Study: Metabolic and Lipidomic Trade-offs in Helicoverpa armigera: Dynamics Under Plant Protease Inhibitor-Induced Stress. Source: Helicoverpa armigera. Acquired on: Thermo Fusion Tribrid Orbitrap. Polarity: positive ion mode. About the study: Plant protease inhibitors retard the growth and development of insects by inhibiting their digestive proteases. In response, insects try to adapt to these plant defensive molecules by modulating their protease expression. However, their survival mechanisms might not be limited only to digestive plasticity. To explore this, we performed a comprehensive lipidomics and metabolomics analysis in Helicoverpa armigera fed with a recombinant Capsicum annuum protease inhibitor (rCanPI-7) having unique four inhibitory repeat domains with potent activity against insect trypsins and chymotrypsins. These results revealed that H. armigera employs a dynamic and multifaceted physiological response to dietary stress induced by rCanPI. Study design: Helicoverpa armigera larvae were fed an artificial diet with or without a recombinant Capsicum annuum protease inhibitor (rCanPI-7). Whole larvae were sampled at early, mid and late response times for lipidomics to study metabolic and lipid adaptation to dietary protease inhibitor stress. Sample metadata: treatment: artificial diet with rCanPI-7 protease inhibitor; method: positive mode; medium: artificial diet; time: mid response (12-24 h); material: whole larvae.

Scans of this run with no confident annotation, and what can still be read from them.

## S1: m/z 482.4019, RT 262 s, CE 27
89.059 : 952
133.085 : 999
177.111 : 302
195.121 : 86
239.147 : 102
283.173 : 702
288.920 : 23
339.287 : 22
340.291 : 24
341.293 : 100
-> C25H56NO7+; most likely C25H52O7 as [M+NH4]+. No structure assigned.
Structure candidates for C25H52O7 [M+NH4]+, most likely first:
- CCCCCCCCCCCCCOCCOCCOCCOCCOCCOCCO (0.13)
- CCCCCCCCCCCC(C)OCCOCCOCCOCCOCCOCCO (in silico) (0.07)
- something else (0.80)
Annotated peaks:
- 283.173 C12H27O7+
- 239.147 C10H23O6+
- 195.121 C8H19O5+

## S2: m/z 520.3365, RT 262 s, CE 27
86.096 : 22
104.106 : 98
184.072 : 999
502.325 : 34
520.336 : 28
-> Tentatively the lipid LPC 18:2 (C26H50NO7P, [M+H]+).
Annotated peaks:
- 520.336 precursor
- 184.072 C5H15NO4P+
- 104.106 C5H14NO+

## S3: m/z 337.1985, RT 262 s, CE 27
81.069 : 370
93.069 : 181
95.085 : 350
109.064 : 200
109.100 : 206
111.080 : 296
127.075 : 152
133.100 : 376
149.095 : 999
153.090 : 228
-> C19H29O5+; most likely C19H28O5 as [M+H]+. No structure assigned.
Annotated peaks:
- 153.090 C9H13O2+
- 149.095 C10H13O+
- 133.100 C10H13+
- 127.075 C7H11O2+
- 111.080 C7H11O+
- 109.100 C8H13+
- 109.064 C7H9O+
- 95.085 C7H11+
- 93.069 C7H9+
- 81.069 C6H9+

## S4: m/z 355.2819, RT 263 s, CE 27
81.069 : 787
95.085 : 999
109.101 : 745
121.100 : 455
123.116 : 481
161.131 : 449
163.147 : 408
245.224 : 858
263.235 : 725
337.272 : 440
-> C21H39O4+; most likely C21H38O4 as [M+H]+. No structure assigned.
Annotated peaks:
- 337.272 C21H37O3+
- 263.235 C18H31O+
- 245.224 C18H29+
- 163.147 C12H19+
- 161.131 C12H17+
- 123.116 C9H15+
- 121.100 C9H13+
- 109.101 C8H13+
- 95.085 C7H11+
- 81.069 C6H9+

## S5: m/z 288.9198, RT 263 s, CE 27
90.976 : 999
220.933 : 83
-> Likely inorganic or metal-containing ion.

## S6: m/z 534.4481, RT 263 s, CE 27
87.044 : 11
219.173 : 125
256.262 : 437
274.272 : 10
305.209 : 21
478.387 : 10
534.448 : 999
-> Tentative composition C33H60NO4+. Likely class: Fatty Acyls.
Structure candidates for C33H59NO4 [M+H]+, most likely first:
- CCCCCCCCCCCCN(CCO)CCOC(=O)CCc1cc(C(C)(C)C)c(O)c(C(C)(C)C)c1 (in silico) (0.10)
- something else (0.90)
Annotated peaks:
- 534.448 precursor
- 305.209 C19H29O3+
- 256.262 C16H34NO+
- 219.173 C15H23O+

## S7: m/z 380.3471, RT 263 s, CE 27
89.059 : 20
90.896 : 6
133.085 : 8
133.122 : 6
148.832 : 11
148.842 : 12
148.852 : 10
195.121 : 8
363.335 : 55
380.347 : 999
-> Tentative composition C22H47NNaO2+. Another ion of the same compound would help confirm this.

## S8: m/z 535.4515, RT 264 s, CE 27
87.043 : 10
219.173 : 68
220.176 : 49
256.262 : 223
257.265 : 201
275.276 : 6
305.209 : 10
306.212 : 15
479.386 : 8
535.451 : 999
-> Tentative composition C33H60NO4+. What was isolated is the M+1 isotope of that ion.

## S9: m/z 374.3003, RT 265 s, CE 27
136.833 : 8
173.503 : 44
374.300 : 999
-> Ion formula C22H41NNaO2+; adduct and structure open. Another ion of the same compound would help confirm this.

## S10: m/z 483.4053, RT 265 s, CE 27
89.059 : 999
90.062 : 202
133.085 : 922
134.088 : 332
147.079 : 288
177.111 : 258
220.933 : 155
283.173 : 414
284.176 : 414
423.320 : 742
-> C25H56NO7+; most likely C25H52O7 as [M+NH4]+. No structure assigned. What was isolated is the M+1 isotope of that ion.

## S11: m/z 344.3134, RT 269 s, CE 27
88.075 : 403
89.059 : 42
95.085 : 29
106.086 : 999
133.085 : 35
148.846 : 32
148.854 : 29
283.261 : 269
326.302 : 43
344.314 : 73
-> C20H42NO3+; most likely C20H41NO3 as [M+H]+. No structure assigned.
Structure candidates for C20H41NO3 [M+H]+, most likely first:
- N,N-bis(2-hydroxyethyl)hexadecanamide, CCCCCCCCCCCCCCCC(=O)N(CCO)CCO (0.47)
- something else (0.53)
Annotated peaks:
- 344.314 precursor
- 326.302 C20H40NO2+
- 283.261 C18H35O2+
- 106.086 C4H12NO2+
- 88.075 C4H10NO+

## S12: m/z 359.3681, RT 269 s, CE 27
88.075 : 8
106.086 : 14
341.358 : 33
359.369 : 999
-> Tentative composition C22H48NO2+. What was isolated is the M+1 isotope of that ion.

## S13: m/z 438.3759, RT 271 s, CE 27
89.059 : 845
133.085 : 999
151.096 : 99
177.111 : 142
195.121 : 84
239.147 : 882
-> C23H52NO6+; most likely C23H48O6 as [M+NH4]+. No structure assigned. Likely class: Organooxygen compounds.
Structure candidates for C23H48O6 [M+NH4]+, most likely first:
- 2-[2-[2-[2-(2-tridecoxyethoxy)ethoxy]ethoxy]ethoxy]ethanol, CCCCCCCCCCCCCOCCOCCOCCOCCOCCO (0.20)
- CCCCCCCCCCCC(C)OCCOCCOCCOCCOCCO (in silico) (0.11)
- something else (0.69)
Annotated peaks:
- 239.147 C10H23O6+
- 195.121 C8H19O5+
- 151.096 C6H15O4+

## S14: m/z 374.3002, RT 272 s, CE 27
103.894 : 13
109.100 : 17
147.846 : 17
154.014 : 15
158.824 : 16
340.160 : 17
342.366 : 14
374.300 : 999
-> Tentative composition C22H41NNaO2+. Another ion of the same compound would help confirm this.

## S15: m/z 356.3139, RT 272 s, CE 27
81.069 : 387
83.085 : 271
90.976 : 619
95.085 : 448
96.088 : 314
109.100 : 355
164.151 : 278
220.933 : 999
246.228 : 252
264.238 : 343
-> Fragments with one fitting formula: 109.100 C8H13+, 95.085 C7H11+, 83.085 C6H11+, 81.069 C6H9+. No formula scored well. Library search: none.

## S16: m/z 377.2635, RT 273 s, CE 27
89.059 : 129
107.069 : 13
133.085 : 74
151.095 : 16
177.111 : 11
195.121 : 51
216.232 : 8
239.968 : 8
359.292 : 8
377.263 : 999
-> Tentatively the lipid MG 18:2 (C21H38O4, [M+Na]+). Another ion of the same compound would help confirm this.
Annotated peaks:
- 377.263 precursor
- 151.095 C6H15O4+
- 107.069 C4H11O3+

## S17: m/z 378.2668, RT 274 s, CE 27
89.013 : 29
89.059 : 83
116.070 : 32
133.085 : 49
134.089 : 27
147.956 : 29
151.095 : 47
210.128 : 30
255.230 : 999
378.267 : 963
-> Ranked ion formulas (unconfirmed): C19H40NO4S+ 0.56; C22H36NO4+ 0.11. If right, neutral C19H39NO4S, [M+H]+. Under C19H40NO4S+: assigned ions: 255.230 C16H31O2+, 151.095 C6H15O4+. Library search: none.

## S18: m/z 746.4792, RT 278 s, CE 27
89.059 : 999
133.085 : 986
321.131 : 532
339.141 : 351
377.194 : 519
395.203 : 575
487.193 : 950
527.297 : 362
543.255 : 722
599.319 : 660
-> Tentative composition C42H68NO10+.
Annotated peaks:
- 527.297 C31H43O7+
- 395.203 C21H31O7+
- 377.194 C21H29O6+
- 339.141 C17H23O7+
- 321.131 C17H21O6+

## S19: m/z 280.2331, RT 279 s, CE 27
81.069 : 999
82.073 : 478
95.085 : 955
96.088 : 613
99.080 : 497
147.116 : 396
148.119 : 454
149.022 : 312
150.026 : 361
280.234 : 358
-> Ion formula C18H31O2+; adduct and structure open. What was isolated is the M+1 isotope of that ion.

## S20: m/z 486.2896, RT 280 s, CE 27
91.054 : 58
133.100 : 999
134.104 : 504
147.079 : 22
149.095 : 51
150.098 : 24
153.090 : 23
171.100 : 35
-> [M+H]+ of C29H40O6; best candidate, uncertain: CCCc1ccc(C2OC(C(O)CO)C3OC(c4ccc(CCC)cc4)OC(CCC)C3O2)cc1. What was isolated is the M+1 isotope of that ion.

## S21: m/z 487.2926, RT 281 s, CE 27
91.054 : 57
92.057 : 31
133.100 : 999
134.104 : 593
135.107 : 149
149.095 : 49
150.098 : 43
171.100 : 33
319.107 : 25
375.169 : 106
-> Fragments with one fitting formula: 133.100 C10H13+, 91.054 C7H7+. No formula scored well. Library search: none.

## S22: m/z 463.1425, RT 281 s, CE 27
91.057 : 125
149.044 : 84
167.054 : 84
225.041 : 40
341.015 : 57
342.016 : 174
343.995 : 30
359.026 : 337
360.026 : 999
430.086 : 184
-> Likely siloxane background ion. A better scan would help confirm this.

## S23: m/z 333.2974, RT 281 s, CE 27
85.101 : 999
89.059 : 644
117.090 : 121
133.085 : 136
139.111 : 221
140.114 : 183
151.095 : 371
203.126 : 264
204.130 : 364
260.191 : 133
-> Ion formula C19H41O4+; adduct and structure open. Likely class: Organooxygen compounds. A better scan would help confirm this. The spectrum may be mixed.
Structure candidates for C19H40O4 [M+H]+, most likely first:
- 2-[2-(2-tridecoxyethoxy)ethoxy]ethanol, CCCCCCCCCCCCCOCCOCCOCCO (0.31)
- something else (0.69)
Annotated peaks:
- 151.095 C6H15O4+
- 139.111 C9H15O+
- 117.090 C6H13O2+
- 85.101 C6H13+

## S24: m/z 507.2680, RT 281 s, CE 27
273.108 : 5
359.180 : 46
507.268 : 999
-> [M+Na]+ of C29H40O6; best candidate, uncertain: CCCc1ccc(C2OC(C(O)CO)C3OC(c4ccc(CCC)cc4)OC(CCC)C3O2)cc1.
Structure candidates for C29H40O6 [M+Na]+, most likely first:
- CCCc1ccc(C2OC(C(O)CO)C3OC(c4ccc(CCC)cc4)OC(CCC)C3O2)cc1 (0.55)
- something else (0.45)
Annotated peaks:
- 507.268 precursor
- 273.108 C14H18NaO4+

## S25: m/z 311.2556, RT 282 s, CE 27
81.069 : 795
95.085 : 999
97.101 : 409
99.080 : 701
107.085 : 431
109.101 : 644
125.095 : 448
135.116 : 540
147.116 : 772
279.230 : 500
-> Tentatively the lipid FA 18:2;O methyl ester (C19H34O3, [M+H]+).
Annotated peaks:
- 279.230 C18H31O2+
- 147.116 C11H15+
- 135.116 C10H15+
- 125.095 C8H13O+
- 109.101 C8H13+
- 107.085 C8H11+
- 99.080 C6H11O+
- 97.101 C7H13+
- 95.085 C7H11+
- 81.069 C6H9+

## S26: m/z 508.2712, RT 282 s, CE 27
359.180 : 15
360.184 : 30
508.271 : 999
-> [M+Na]+ of C29H40O6; a weak lead is CCCc1ccc(C2OC(C(O)CO)C3OC(c4ccc(CCC)cc4)OC(CCC)C3O2)cc1 or something close to it. What was isolated is the M+1 isotope of that ion.

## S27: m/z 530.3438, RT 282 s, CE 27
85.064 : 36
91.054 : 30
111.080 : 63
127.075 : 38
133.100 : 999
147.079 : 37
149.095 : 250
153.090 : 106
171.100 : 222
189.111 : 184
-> C31H48NO6+; most likely C31H44O6 as [M+NH4]+. No structure assigned. Likely class: Benzene and substituted derivatives.
Annotated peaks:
- 189.111 C9H17O4+
- 171.100 C9H15O3+
- 153.090 C9H13O2+
- 149.095 C10H13O+
- 133.100 C10H13+
- 111.080 C7H11O+

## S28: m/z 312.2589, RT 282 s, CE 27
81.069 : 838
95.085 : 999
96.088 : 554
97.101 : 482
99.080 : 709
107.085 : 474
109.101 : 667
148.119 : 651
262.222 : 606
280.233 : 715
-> Tentative composition C19H35O3+. What was isolated is the M+1 isotope of that ion.

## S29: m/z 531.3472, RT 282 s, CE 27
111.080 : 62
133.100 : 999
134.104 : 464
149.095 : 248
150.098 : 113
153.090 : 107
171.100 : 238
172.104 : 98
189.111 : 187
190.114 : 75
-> C31H48NO6+; most likely C31H44O6 as [M+NH4]+. No structure assigned. Likely class: Benzene and substituted derivatives. What was isolated is the M+1 isotope of that ion.

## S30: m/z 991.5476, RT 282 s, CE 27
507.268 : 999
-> Tentative composition C58H80NaO12+. Another ion of the same compound would help confirm this.

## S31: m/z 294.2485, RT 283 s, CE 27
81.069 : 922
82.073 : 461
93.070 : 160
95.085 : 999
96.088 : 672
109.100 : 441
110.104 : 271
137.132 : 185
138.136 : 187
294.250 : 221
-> Tentative composition C19H33O2+. What was isolated is the M+1 isotope of that ion.

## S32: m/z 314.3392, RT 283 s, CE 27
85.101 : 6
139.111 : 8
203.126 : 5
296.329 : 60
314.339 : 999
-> Ion formula C20H44NO+; adduct and structure open. A better scan would help confirm this.
Structure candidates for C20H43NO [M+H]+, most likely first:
- Paecilaminol, CCC(C)CC(C)CCCCCCCCCCC(O)C(C)N (0.16)
- something else (0.84)
Annotated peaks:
- 314.339 precursor
- 296.329 C20H42N+
- 85.101 C6H13+

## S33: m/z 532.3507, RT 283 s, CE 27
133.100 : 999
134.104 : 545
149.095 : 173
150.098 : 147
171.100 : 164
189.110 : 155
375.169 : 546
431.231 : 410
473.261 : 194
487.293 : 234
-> Neutral losses: C2H7N to 487.293. Fragments with one fitting formula: 133.100 C10H13+. No formula scored well. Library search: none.

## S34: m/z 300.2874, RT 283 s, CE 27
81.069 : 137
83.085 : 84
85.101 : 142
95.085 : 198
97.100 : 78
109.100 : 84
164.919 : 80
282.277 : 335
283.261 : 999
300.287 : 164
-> Likely Palmitoylethanolamide, CCCCCCCCCCCCCCCC(=O)NCCO or a close isomer (C18H37NO2, [M+H]+). Likely class: Organonitrogen compounds.
Structure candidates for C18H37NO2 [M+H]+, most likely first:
- Palmitoylethanolamide, CCCCCCCCCCCCCCCC(=O)NCCO (0.75)
- 2-aminoethyl hexadecanoate, CCCCCCCCCCCCCCCC(=O)OCCN (0.04)
- something else (0.21)
Annotated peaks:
- 300.287 precursor
- 283.261 C18H35O2+
- 282.277 C18H36NO+
- 109.100 C8H13+
- 97.100 C7H13+
- 95.085 C7H11+
- 85.101 C6H13+
- 83.085 C6H11+
- 81.069 C6H9+
